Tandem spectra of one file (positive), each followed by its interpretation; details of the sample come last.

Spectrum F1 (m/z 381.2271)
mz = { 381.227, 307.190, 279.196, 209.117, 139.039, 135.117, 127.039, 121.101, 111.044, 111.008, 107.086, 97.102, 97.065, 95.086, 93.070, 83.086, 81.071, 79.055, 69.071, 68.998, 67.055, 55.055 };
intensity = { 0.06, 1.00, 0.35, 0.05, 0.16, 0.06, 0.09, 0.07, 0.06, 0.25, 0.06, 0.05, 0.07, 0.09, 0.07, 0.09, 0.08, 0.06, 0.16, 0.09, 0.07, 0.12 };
label = ["C21H33O6+ (precursor)", "C18H27O4+ (C3H6O2 lost)", "C17H27O3+ (C4H6O3 lost)", "C12H17O3+ (C9H16O3 lost)", "C7H7O3+", "C10H15+", "C6H7O3+", "C9H13+", "C6H7O2+", "C5H3O3+", "C8H11+", "C7H13+", "C6H9O+", "C7H11+", "C7H9+", "C6H11+", "C6H9+", "C6H7+", "C5H9+", "C3HO2+", "C5H7+", "C4H7+"]
Assignment: Likely formula C21H32O6 ([M+H]+, ion C21H33O6+). Confidence 0.81. CE 27.5.
Structure candidates for C21H32O6 [M+H]+, most likely first: Ethyl (2,3,4-trimethoxy-6-octanoylphenyl)acetate, CCCCCCCC(=O)c1cc(OC)c(OC)c(OC)c1CC(=O)OCC: 14%; none of these: 86%

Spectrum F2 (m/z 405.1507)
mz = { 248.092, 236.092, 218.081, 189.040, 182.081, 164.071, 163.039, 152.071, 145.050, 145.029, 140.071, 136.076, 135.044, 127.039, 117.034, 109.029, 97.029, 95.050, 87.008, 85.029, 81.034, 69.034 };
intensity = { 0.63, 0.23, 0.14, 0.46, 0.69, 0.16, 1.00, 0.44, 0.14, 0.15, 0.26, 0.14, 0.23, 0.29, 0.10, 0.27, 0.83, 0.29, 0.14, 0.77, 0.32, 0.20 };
label = ["C13H14NO4+ (C3H11NO6 lost)", "C12H14NO4+ (C4H11NO6 lost)", "C12H12NO3+ (C4H13NO7 lost)", "C7H9O6+", "C9H12NO3+", "C9H10NO2+", "C9H7O3+", "C8H10NO2+", "C6H9O4+", "C9H5O2+", "C7H10NO2+", "C8H10NO+", "C8H7O2+", "C6H7O3+", "C8H5O+", "C6H5O2+", "C5H5O2+", "C6H7O+", "C3H3O3+", "C4H5O2+", "C5H5O+", "C4H5O+"]
Assignment: Best ion formula, uncertain: C16H25N2O10+. Confidence 0.63. CE 27.5.

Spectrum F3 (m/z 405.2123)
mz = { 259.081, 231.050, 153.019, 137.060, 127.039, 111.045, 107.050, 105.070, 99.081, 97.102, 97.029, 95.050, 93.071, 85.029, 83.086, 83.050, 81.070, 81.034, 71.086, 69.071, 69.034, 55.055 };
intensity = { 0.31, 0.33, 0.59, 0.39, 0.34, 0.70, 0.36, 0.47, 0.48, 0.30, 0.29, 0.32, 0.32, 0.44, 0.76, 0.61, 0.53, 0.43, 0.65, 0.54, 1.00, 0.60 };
label = ["C11H15O7+ (C8H18O2 lost)", "C9H11O7+ (C10H22O2 lost)", "C7H5O4+", "C8H9O2+", "C6H7O3+", "C6H7O2+", "C7H7O+", "C8H9+", "C6H11O+", "C7H13+", "C5H5O2+", "C6H7O+", "C7H9+", "C4H5O2+", "C6H11+", "C5H7O+", "C6H9+", "C5H5O+", "C5H11+", "C5H9+", "C4H5O+", "C4H7+"]
Assignment: Likely formula C19H32O9 ([M+H]+, ion C19H33O9+). Confidence 0.78. CE 27.5.

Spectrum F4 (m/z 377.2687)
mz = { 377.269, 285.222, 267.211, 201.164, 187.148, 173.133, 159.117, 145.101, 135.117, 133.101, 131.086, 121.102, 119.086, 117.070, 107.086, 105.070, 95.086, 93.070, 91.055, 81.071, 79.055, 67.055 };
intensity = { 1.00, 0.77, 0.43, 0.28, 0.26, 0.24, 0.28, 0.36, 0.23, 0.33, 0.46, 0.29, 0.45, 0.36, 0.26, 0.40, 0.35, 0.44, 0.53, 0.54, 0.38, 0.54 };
label = ["C23H37O4+ (precursor)", "C20H29O+ (C3H8O3 lost)", "C20H27+ (C3H10O4 lost)", "C15H21+ (C8H16O4 lost)", "C14H19+ (C9H18O4 lost)", "C13H17+", "C12H15+", "C11H13+", "C10H15+", "C10H13+", "C10H11+", "C9H13+", "C9H11+", "C9H9+", "C8H11+", "C8H9+", "C7H11+", "C7H9+", "C7H7+", "C6H9+", "C6H7+", "C5H7+"]
Assignment: Likely the lipid MG 20:5 (C23H36O4, [M+H]+). Confidence 0.76. CE 27.5.

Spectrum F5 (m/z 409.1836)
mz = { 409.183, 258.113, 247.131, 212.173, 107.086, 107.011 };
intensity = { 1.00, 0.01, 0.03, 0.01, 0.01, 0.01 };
label = ["C19H30NaO8+ (precursor)", "", "C13H20NaO3+ (C6H10O5 lost)", "", "C8H11+", "C4H4NaO2+"]
Assignment: Best ion formula, uncertain: C19H30NaO8+. Confidence 0.89. CE 27.5.

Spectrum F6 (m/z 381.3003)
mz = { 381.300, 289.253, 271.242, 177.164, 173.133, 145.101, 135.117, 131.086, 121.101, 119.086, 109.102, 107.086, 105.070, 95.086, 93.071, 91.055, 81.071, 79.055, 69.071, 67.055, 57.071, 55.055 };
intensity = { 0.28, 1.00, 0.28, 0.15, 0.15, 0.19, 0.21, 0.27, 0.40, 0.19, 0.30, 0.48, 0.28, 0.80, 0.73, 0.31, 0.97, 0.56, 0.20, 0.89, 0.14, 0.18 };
label = ["C23H41O4+ (precursor)", "C20H33O+ (C3H8O3 lost)", "C20H31+ (C3H10O4 lost)", "C13H21+", "C13H17+", "C11H13+", "C10H15+", "C10H11+", "C9H13+", "C9H11+", "C8H13+", "C8H11+", "C8H9+", "C7H11+", "C7H9+", "C7H7+", "C6H9+", "C6H7+", "C5H9+", "C5H7+", "C4H9+", "C4H7+"]
Assignment: Likely formula C23H40O4 ([M+H]+, ion C23H41O4+). Confidence 0.97. CE 27.5.

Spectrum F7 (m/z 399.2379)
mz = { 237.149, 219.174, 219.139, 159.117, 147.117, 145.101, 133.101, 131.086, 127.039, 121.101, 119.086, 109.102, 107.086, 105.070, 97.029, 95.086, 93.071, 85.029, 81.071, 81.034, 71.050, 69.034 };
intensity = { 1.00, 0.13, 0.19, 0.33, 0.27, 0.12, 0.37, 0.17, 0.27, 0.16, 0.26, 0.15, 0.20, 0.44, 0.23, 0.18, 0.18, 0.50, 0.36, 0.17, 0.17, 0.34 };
label = ["C14H21O3+ (C7H14O4 lost)", "C15H23O+ (C6H12O6 lost)", "C14H19O2+ (C7H16O5 lost)", "C12H15+", "C11H15+", "C11H13+", "C10H13+", "C10H11+", "C6H7O3+", "C9H13+", "C9H11+", "C8H13+", "C8H11+", "C8H9+", "C5H5O2+", "C7H11+", "C7H9+", "C4H5O2+", "C6H9+", "C5H5O+", "C4H7O+", "C4H5O+"]
Assignment: Likely formula C21H34O7 ([M+H]+, ion C21H35O7+). Confidence 0.84. CE 27.5.

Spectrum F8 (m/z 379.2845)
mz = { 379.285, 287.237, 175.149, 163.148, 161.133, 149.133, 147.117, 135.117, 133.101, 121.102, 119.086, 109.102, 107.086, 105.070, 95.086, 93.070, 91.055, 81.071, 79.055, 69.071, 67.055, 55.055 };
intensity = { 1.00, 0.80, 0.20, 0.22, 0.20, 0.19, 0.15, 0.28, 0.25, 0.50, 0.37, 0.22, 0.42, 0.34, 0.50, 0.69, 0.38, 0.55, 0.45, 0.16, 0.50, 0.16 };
label = ["C23H39O4+ (precursor)", "C20H31O+ (C3H8O3 lost)", "C13H19+", "C12H19+", "C12H17+", "C11H17+", "C11H15+", "C10H15+", "C10H13+", "C9H13+", "C9H11+", "C8H13+", "C8H11+", "C8H9+", "C7H11+", "C7H9+", "C7H7+", "C6H9+", "C6H7+", "C5H9+", "C5H7+", "C4H7+"]
Assignment: Tentatively the lipid MG 20:4 (C23H38O4, [M+H]+). Confidence 0.55. CE 27.5.

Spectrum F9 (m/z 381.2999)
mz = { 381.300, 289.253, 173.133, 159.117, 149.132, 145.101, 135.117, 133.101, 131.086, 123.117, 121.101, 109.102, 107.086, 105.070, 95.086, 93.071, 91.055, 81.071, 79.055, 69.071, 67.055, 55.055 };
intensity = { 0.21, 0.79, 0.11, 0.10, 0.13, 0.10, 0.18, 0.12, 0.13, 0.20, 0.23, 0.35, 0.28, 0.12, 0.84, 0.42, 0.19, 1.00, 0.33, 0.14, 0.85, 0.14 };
label = ["C23H41O4+ (precursor)", "C20H33O+ (C3H8O3 lost)", "C13H17+", "C12H15+", "C11H17+", "C11H13+", "C10H15+", "C10H13+", "C10H11+", "C9H15+", "C9H13+", "C8H13+", "C8H11+", "C8H9+", "C7H11+", "C7H9+", "C7H7+", "C6H9+", "C6H7+", "C5H9+", "C5H7+", "C4H7+"]
Assignment: Likely formula C23H40O4 ([M+H]+, ion C23H41O4+). Confidence 0.97. CE 27.5.

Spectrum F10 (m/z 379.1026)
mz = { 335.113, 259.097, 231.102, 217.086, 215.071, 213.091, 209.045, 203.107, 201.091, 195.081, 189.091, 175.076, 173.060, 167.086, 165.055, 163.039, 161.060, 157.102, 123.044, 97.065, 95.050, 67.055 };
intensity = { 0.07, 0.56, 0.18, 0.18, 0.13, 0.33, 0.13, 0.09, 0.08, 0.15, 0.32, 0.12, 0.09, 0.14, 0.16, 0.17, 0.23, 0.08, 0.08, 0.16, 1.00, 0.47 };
label = ["C17H19O7+ (CO2 lost)", "C15H15O4+ (C3H4O5 lost)", "C14H15O3+ (C4H4O6 lost)", "C13H13O3+ (C5H6O6 lost)", "C13H11O3+ (C5H8O6 lost)", "C14H13O2+ (C4H6O7 lost)", "C10H9O5+ (C8H10O4 lost)", "C13H15O2+ (C5H4O7 lost)", "C13H13O2+ (C5H6O7 lost)", "C14H11O+ (C4H8O8 lost)", "C12H13O2+ (C6H6O7 lost)", "C11H11O2+", "C11H9O2+", "C13H11+", "C9H9O3+", "C9H7O3+", "C10H9O2+", "C12H13+", "C7H7O2+", "C6H9O+", "C6H7O+", "C5H7+"]
Assignment: Best ion formula, uncertain: C18H19O9+. Confidence 0.63. CE 27.5.

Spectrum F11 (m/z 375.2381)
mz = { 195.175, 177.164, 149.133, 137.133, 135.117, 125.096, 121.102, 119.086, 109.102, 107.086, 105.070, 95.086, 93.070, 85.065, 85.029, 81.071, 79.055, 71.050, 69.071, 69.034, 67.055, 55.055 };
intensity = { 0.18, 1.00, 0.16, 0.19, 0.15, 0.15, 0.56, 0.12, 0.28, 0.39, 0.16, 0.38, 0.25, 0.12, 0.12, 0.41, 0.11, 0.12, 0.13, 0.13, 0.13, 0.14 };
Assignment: Losses from the precursor: C6H12O6 to 195.175. Fragments with one fitting formula: 149.133 C11H17+, 137.133 C10H17+, 135.117 C10H15+, 125.096 C8H13O+, 121.102 C9H13+, 119.086 C9H11+, 109.102 C8H13+, 107.086 C8H11+, 105.070 C8H9+, 95.086 C7H11+, 93.070 C7H9+, 85.065 C5H9O+, 85.029 C4H5O2+, 79.055 C6H7+. CE 27.5.

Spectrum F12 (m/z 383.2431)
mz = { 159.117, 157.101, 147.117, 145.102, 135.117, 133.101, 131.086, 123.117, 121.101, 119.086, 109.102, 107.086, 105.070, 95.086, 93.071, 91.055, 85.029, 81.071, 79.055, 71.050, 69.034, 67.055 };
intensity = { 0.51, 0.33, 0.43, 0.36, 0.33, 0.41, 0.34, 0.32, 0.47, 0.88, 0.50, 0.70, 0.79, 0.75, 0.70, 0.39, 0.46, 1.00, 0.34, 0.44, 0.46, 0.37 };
label = ["C12H15+", "C12H13+", "C11H15+", "C11H13+", "C10H15+", "C10H13+", "C10H11+", "C9H15+", "C9H13+", "C9H11+", "C8H13+", "C8H11+", "C8H9+", "C7H11+", "C7H9+", "C7H7+", "C4H5O2+", "C6H9+", "C6H7+", "C4H7O+", "C4H5O+", "C5H7+"]
Assignment: Likely formula C21H34O6 ([M+H]+, ion C21H35O6+). Class: Prenol lipids. Confidence 0.76. CE 27.5.

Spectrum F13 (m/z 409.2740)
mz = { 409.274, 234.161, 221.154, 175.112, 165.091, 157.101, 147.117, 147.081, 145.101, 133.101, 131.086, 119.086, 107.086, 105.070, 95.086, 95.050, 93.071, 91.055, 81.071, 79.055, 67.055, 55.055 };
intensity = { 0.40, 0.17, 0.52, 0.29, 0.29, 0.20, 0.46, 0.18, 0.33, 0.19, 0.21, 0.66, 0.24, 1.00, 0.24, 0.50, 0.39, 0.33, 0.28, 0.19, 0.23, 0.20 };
label = ["C27H37O3+ (precursor)", "", "C14H21O2+ (C13H16O lost)", "C12H15O+", "C10H13O2+", "C12H13+", "C11H15+", "C10H11O+", "C11H13+", "C10H13+", "C10H11+", "C9H11+", "C8H11+", "C8H9+", "C7H11+", "C6H7O+", "C7H9+", "C7H7+", "C6H9+", "C6H7+", "C5H7+", "C4H7+"]
Assignment: Likely formula C27H36O3 ([M+H]+, ion C27H37O3+). Confidence 0.80. CE 27.5.
Structure candidates for C27H36O3 [M+H]+, most likely first: Apo-10'-violaxanthal, CC(C=CC=O)=CC=CC=C(C)C=CC=C(C)C=CC12OC1(C)CC(O)CC2(C)C: 23%; CC(C=CC=O)=CC=CC=C(C)C=CC=C(C)C1C=C2C(C)(C)CC(O)CC2(C)O1 (in silico): 5%; CC(=O)CCCC(C)(C)C(=O)C=CC(C)=CC=CC(C)=CC=CC=C(C)C=CC=O: 3%; none of these: 69%

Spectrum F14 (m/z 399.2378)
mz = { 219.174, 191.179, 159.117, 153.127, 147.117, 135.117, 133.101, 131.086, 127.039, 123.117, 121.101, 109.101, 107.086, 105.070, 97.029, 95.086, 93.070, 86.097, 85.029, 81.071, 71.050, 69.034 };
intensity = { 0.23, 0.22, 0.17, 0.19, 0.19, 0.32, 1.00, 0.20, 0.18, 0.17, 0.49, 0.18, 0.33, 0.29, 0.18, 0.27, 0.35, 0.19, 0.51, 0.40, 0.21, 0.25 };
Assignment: Losses from the precursor: C6H12O6 to 219.174. Fragments with one fitting formula: 159.117 C12H15+, 135.117 C10H15+, 133.101 C10H13+, 131.086 C10H11+, 127.039 C6H7O3+, 123.117 C9H15+, 121.101 C9H13+, 109.101 C8H13+, 107.086 C8H11+, 105.070 C8H9+, 97.029 C5H5O2+, 95.086 C7H11+, 93.070 C7H9+, 86.097 C5H12N+, 85.029 C4H5O2+, 81.071 C6H9+. Possible markers: 86.097 (leucine or isoleucine immonium). CE 27.5.

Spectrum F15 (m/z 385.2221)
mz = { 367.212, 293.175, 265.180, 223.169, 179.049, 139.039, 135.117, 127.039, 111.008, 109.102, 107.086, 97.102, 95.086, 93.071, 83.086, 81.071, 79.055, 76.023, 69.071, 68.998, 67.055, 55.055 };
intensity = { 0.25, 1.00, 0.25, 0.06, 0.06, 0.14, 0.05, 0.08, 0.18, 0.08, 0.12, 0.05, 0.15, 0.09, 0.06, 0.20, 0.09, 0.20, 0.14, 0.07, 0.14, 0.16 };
label = ["C20H31O6+ (H2O lost)", "", "C16H25O3+ (C4H8O4 lost)", "", "C13H7O+", "C7H7O3+", "C10H15+", "C6H7O3+", "C5H3O3+", "C8H13+", "C8H11+", "C7H13+", "C7H11+", "C7H9+", "C6H11+", "C6H9+", "C6H7+", "", "C5H9+", "C3HO2+", "C5H7+", "C4H7+"]
Assignment: Likely formula C20H32O7 ([M+H]+, ion C20H33O7+). Class: Fatty Acyls. Confidence 0.98. CE 27.5.
Structure candidates for C20H32O7 [M+H]+, most likely first: O=C(CCCCCCCCCCCc1cc(O)cc(=O)o1)OCC(O)CO (in silico): 11%; none of these: 89%

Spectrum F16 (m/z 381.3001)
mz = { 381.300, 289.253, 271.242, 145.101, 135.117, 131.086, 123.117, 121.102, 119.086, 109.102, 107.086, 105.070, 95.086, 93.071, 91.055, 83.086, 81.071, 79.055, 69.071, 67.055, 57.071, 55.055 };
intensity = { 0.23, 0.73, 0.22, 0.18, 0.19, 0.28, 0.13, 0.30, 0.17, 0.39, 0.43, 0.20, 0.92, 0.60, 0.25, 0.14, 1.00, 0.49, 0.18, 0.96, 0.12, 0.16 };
label = ["C23H41O4+ (precursor)", "C20H33O+ (C3H8O3 lost)", "C20H31+ (C3H10O4 lost)", "C11H13+", "C10H15+", "C10H11+", "C9H15+", "C9H13+", "C9H11+", "C8H13+", "C8H11+", "C8H9+", "C7H11+", "C7H9+", "C7H7+", "C6H11+", "C6H9+", "C6H7+", "C5H9+", "C5H7+", "C4H9+", "C4H7+"]
Assignment: Likely formula C23H40O4 ([M+H]+, ion C23H41O4+). Confidence 0.97. CE 27.5.

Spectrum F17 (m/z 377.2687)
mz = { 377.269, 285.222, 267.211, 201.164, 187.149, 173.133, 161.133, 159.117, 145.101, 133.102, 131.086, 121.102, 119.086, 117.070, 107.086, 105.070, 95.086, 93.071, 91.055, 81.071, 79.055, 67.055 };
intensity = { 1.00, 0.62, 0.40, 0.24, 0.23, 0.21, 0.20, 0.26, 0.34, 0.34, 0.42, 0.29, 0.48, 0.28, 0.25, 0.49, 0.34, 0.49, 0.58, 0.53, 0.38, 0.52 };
label = ["C23H37O4+ (precursor)", "C20H29O+ (C3H8O3 lost)", "C20H27+ (C3H10O4 lost)", "C15H21+ (C8H16O4 lost)", "C14H19+ (C9H18O4 lost)", "C13H17+", "C12H17+", "C12H15+", "C11H13+", "C10H13+", "C10H11+", "C9H13+", "C9H11+", "C9H9+", "C8H11+", "C8H9+", "C7H11+", "C7H9+", "C7H7+", "C6H9+", "C6H7+", "C5H7+"]
Assignment: Likely the lipid MG 20:5 (C23H36O4, [M+H]+). Confidence 0.76. CE 27.5.

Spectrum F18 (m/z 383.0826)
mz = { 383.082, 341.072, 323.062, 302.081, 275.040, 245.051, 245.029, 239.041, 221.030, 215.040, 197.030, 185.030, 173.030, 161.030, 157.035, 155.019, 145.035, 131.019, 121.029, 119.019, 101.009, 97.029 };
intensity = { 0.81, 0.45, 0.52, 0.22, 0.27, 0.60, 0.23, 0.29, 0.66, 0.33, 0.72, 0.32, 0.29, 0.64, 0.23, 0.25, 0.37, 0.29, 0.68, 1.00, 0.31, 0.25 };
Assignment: Losses from the precursor: C2H2O to 341.072, C2H4O2 to 323.062, C6H10O5 to 221.030. Fragments with one fitting formula: 97.029 C5H5O2+. CE 27.5.

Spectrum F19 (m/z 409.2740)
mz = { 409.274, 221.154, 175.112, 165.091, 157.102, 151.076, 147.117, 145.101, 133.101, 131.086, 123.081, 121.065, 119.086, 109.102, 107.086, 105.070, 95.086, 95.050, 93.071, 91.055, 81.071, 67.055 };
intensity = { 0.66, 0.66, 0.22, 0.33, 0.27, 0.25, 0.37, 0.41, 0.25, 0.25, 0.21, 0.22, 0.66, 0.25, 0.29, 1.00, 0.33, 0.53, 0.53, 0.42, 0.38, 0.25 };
label = ["C27H37O3+ (precursor)", "C14H21O2+ (C13H16O lost)", "C12H15O+", "C10H13O2+", "C12H13+", "C9H11O2+", "C11H15+", "C11H13+", "C10H13+", "C10H11+", "C8H11O+", "C8H9O+", "C9H11+", "C8H13+", "C8H11+", "C8H9+", "C7H11+", "C6H7O+", "C7H9+", "C7H7+", "C6H9+", "C5H7+"]
Assignment: Likely formula C27H36O3 ([M+H]+, ion C27H37O3+). Confidence 0.81. CE 27.5.
Structure candidates for C27H36O3 [M+H]+, most likely first: Apo-10'-violaxanthal, CC(C=CC=O)=CC=CC=C(C)C=CC=C(C)C=CC12OC1(C)CC(O)CC2(C)C: 23%; CC(C=CC=O)=CC=CC=C(C)C=CC=C(C)C1C=C2C(C)(C)CC(O)CC2(C)O1 (in silico): 5%; CC(=O)CCCC(C)(C)C(=O)C=CC(C)=CC=CC(C)=CC=CC=C(C)C=CC=O: 3%; none of these: 69%

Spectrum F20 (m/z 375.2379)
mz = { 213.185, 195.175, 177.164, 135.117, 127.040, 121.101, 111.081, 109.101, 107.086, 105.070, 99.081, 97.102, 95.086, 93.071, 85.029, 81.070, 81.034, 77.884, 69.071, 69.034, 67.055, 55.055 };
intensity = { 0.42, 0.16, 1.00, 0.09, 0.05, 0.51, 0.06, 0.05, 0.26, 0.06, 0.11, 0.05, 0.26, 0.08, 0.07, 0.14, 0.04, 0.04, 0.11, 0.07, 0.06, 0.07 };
label = ["C13H25O2+ (C6H10O5 lost)", "C13H23O+ (C6H12O6 lost)", "C13H21+ (C6H14O7 lost)", "C10H15+", "C6H7O3+", "C9H13+", "C7H11O+", "C8H13+", "C8H11+", "C8H9+", "C6H11O+", "C7H13+", "C7H11+", "C7H9+", "C4H5O2+", "C6H9+", "C5H5O+", "", "C5H9+", "C4H5O+", "C5H7+", "C4H7+"]
Assignment: Tentatively Tsangane L 3-glucoside, CC1=C(CCC(C)O)C(C)(C)CC(OC2OC(CO)C(O)C(O)C2O)C1 or a related isomer (C19H34O7, [M+H]+). Class: Prenol lipids. Confidence 0.63. CE 27.5.
Structure candidates for C19H34O7 [M+H]+, most likely first: Tsangane L 3-glucoside, CC1=C(CCC(C)O)C(C)(C)CC(OC2OC(CO)C(O)C(O)C2O)C1: 33%; CC1=C(CCC(C)OC2OC(CO)C(O)C(O)C2O)C(C)(C)CC(O)C1: 12%; none of these: 55%

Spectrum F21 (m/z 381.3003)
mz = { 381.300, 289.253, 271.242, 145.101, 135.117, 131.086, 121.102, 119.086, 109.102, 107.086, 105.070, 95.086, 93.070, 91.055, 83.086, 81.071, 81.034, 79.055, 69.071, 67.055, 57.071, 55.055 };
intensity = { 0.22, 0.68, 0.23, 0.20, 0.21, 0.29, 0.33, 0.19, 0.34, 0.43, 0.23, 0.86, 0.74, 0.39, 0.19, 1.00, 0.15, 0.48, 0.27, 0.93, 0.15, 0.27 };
label = ["C23H41O4+ (precursor)", "C20H33O+ (C3H8O3 lost)", "C20H31+ (C3H10O4 lost)", "C11H13+", "C10H15+", "C10H11+", "C9H13+", "C9H11+", "C8H13+", "C8H11+", "C8H9+", "C7H11+", "C7H9+", "C7H7+", "C6H11+", "C6H9+", "C5H5O+", "C6H7+", "C5H9+", "C5H7+", "C4H9+", "C4H7+"]
Assignment: Likely formula C23H40O4 ([M+H]+, ion C23H41O4+). Confidence 0.97. CE 27.5.

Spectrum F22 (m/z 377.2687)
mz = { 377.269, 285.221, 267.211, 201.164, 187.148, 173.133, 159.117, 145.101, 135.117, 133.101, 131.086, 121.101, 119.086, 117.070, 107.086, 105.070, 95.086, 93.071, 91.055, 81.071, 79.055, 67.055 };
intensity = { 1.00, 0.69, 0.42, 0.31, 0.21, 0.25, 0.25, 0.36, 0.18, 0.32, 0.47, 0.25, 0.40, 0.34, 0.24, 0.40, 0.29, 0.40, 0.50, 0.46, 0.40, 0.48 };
label = ["C23H37O4+ (precursor)", "C20H29O+ (C3H8O3 lost)", "C20H27+ (C3H10O4 lost)", "C15H21+ (C8H16O4 lost)", "C14H19+ (C9H18O4 lost)", "C13H17+", "C12H15+", "C11H13+", "C10H15+", "C10H13+", "C10H11+", "C9H13+", "C9H11+", "C9H9+", "C8H11+", "C8H9+", "C7H11+", "C7H9+", "C7H7+", "C6H9+", "C6H7+", "C5H7+"]
Assignment: Likely the lipid MG 20:5 (C23H36O4, [M+H]+). Confidence 0.76. CE 27.5.

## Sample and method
Study organism: Nephrolepis auriculata
Mass spectrometer: Q Exactive
Project: Reference metabolome of Nephrolepis auriculata, several tissues, redundant spectra removed
